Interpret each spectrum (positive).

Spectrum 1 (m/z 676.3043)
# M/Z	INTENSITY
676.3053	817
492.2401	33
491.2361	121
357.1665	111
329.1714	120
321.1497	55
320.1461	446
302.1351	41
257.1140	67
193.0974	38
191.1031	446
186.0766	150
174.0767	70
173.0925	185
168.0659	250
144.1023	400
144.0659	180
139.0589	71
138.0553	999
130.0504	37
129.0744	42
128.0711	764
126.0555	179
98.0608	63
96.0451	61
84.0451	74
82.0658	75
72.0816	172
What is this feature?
Ion C28H46N5O14+, likely [M+H]+ of C28H45N5O14; structure open. Observed at 90 s.
Possible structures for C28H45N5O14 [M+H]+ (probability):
  CC(=O)NC1C2OCC(O2)C(O)C1OC(C)C(=O)NC(C(=O)NC(CCC(=O)NC(CCCC(N)C(=O)O)C(=O)O)C(=O)O)C(C)C (in silico) 12%
  something else 88%
Peaks:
  72.0816: C4H10N+
  82.0658: C5H8N+
  84.0451: C4H6NO+
  96.0451: C5H6NO+
  98.0608: C5H8NO+
  126.0555: C6H8NO2+
  128.0711: C6H10NO2+
  138.0553: C7H8NO2+
  144.0659: C6H10NO3+
  144.1023: C7H14NO2+
  168.0659: C8H10NO3+
  173.0925: C7H13N2O3+
  174.0767: C7H12NO4+
  186.0766: C8H12NO4+
  191.1031: C7H15N2O4+
  257.1140: C11H17N2O5+
  329.1714: C13H23N5O5+•
  676.3053: precursor

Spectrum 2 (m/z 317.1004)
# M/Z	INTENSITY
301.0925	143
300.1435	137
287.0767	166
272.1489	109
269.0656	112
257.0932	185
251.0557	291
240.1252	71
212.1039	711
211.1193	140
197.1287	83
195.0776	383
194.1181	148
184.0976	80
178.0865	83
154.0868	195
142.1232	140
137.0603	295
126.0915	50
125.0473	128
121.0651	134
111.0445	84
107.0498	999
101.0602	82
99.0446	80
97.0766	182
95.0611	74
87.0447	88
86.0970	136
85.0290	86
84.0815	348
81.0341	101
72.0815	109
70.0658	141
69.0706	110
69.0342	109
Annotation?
Fragments with one fitting formula: 154.0868 C8H12NO2+, 142.1232 C8H16NO+, 121.0651 C8H9O+, 111.0445 C6H7O2+, 107.0498 C7H7O+, 101.0602 C5H9O2+, 99.0446 C5H7O2+, 97.0766 C5H9N2+, 95.0611 C5H7N2+, 87.0447 C4H7O2+, 86.0970 C5H12N+, 85.0290 C4H5O2+, 84.0815 C5H10N+, 81.0341 C5H5O+, 72.0815 C4H10N+, 70.0658 C4H8N+, 69.0706 C5H9+, 69.0342 C4H5O+. Possible markers: 84.0815 (lysine or pipecolate immonium). Observed at 91 s.

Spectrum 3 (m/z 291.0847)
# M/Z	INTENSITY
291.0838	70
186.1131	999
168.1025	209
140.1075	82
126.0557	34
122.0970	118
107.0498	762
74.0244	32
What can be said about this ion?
Best ion formula, uncertain: C13H16NaO6+. This ion alone may not settle the call. Some main peaks are unassigned, so the spectrum may be mixed. Observed at 91 s.

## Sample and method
Organism: Cyrtopodium glutiniferum
MS platform: Q Exactive Plus
Preparation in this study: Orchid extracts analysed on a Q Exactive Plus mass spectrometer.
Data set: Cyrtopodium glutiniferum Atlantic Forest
